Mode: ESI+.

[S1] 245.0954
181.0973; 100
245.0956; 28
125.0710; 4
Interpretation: Ion formula probably C10H17N2O3S+. Class: Carboxylic acids and derivatives.
Peak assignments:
- m/z 245.0956 precursor
- m/z 181.0973 C9H13N2O2+ (CH4OS lost)
- m/z 125.0710 C6H9N2O+

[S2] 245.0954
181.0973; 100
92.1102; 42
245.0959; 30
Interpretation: [M+H]+ of C10H16N2O3S; a weak lead is Cyclo(L-Pro-OMet), C[S+]([O-])CCC1NC(=O)C2CCCN2C1=O or something close to it. Class: Carboxylic acids and derivatives. A better scan would help confirm this.
Peak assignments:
- m/z 245.0959 precursor
- m/z 181.0973 C9H13N2O2+ (CH4OS lost)
Candidates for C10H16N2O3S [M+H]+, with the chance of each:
- Cyclo(L-Pro-OMet), C[S+]([O-])CCC1NC(=O)C2CCCN2C1=O 0.57
- none of these 0.43

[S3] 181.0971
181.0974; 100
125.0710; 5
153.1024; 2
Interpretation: Ion formula C9H13N2O2+; adduct and structure open.
Peak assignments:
- m/z 181.0974 precursor
- m/z 153.1024 C8H13N2O+ (CO lost)
- m/z 125.0710 C6H9N2O+ (C3H4O lost)

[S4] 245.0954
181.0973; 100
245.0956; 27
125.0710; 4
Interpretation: Ion formula probably C10H17N2O3S+. Class: Carboxylic acids and derivatives.
Peak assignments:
- m/z 245.0956 precursor
- m/z 181.0973 C9H13N2O2+ (CH4OS lost)

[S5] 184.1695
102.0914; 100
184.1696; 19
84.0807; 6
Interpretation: Ion formula C11H22NO+; adduct and structure open.
Peak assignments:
- m/z 184.1696 precursor
- m/z 102.0914 C5H12NO+ (C6H10 lost)
- m/z 84.0807 C5H10N+

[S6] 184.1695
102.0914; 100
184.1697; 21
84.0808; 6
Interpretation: Ion formula C11H22NO+; adduct and structure open.
Peak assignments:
- m/z 184.1697 precursor
- m/z 102.0914 C5H12NO+ (C6H10 lost)
- m/z 84.0808 C5H10N+

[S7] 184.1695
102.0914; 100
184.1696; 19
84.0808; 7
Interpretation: C11H22NO+; most likely C11H21NO as [M+H]+. No structure assigned.
Peak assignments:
- m/z 184.1696 precursor
- m/z 102.0914 C5H12NO+ (C6H10 lost)
- m/z 84.0808 C5H10N+

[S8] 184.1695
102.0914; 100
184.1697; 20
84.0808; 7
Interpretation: C11H22NO+; most likely C11H21NO as [M+H]+. No structure assigned.
Peak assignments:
- m/z 184.1697 precursor
- m/z 102.0914 C5H12NO+ (C6H10 lost)
- m/z 84.0808 C5H10N+

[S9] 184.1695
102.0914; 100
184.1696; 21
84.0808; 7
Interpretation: C11H22NO+; most likely C11H21NO as [M+H]+. No structure assigned.
Peak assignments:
- m/z 184.1696 precursor
- m/z 102.0914 C5H12NO+ (C6H10 lost)
- m/z 84.0808 C5H10N+

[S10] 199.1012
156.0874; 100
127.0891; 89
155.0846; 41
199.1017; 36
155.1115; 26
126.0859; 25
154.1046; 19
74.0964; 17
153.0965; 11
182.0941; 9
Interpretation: Losses from the precursor: CO2 to 155.1115, CH2O2 to 153.0965. No confident formula. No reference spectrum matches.

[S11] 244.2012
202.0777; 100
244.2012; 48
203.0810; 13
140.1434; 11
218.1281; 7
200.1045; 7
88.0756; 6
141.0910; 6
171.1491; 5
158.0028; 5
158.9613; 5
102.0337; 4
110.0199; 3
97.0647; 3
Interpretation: Low-mass fragments fit 171.1491 C9H19N2O+, 141.0910 C8H13O2+, 140.1434 C9H18N+, 88.0756 C4H10NO+. No confident formula. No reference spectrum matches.

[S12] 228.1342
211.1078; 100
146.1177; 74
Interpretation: Ion formula probably C10H18N3O3+.
Peak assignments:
- m/z 211.1078 C10H15N2O3+ (NH3 lost)
- m/z 146.1177 C7H16NO2+ (C3H2N2O lost)

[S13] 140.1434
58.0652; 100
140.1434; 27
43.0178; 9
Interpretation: Ion formula C9H18N+; adduct and structure open.
Peak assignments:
- m/z 140.1434 precursor
- m/z 58.0652 C3H8N+ (C6H10 lost)
Candidates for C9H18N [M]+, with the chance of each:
- 4-ethylidene-1,1-dimethylpiperidin-1-ium, CC=C1CC[N+](C)(C)CC1 0.05
- 1,1,4-trimethyl-2,3,6,7-tetrahydroazepin-1-ium, CC1=CCC[N+](C)(C)CC1 0.04
- 1,1,3,5-tetramethyl-3,6-dihydro-2H-pyridin-1-ium, CC1=CC(C)C[N+](C)(C)C1 0.04
- CCC1=CCC[N+](C)(C)C1 (in silico) 0.04
- none of these 0.83

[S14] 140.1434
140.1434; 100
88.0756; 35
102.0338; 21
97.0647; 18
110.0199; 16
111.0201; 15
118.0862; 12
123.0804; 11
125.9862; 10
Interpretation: Ion formula C9H18N+; adduct and structure open. A better scan would help confirm this. Much of the strong signal is not assigned to this ion.

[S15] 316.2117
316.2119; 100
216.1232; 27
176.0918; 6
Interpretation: C16H30NO5+; most likely C16H29NO5 as [M+H]+. No structure assigned. A better scan would help confirm this.
Peak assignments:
- m/z 316.2119 precursor
- m/z 216.1232 C10H18NO4+
- m/z 176.0918 C7H14NO4+
Candidates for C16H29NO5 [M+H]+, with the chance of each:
- CC(=O)OCC1COC2(CC(C)(C)N(CCO)C(C)(C)C2)O1 0.05
- COC(=O)CCC(=O)OCCN1C(C)(C)CC(O)CC1(C)C 0.05
- none of these 0.90
